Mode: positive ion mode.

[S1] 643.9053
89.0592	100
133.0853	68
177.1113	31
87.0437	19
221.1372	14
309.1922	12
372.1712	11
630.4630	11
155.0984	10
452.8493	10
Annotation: No formula scored well. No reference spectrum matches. The spectrum may be mixed. RT = 5.3 min Energy setting: 35.

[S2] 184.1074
70.0647	100	C4H8N+
111.0910	7	C6H11N2+ (loss of C2H3NO2)
139.0860	5	C7H11N2O+ (loss of CH3NO)
184.1078	5	C8H14N3O2+ (precursor)
117.9550	4
162.0878	4
Annotation: C8H14N3O2+; most likely C8H13N3O2 as [M+H]+. No structure assigned. RT = 5.3 min Energy setting: 35.

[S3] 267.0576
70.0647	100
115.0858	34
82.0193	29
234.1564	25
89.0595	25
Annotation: Candidate ion formulas, none certain: C15H11N2OS+ (score 0.18, explains 51%). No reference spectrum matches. RT = 5.3 min Energy setting: 35.

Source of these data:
Species: Homo sapiens
Mass spectrometer: Obitrap ID-X Tribrid
Method: HILIC, positive ESI, metabolomics
Decomposition stage: Fresh
Clinical group: deceased body donor
Time: 2-10 days (fresh, pre-placement)
Material: tibial bone
Project: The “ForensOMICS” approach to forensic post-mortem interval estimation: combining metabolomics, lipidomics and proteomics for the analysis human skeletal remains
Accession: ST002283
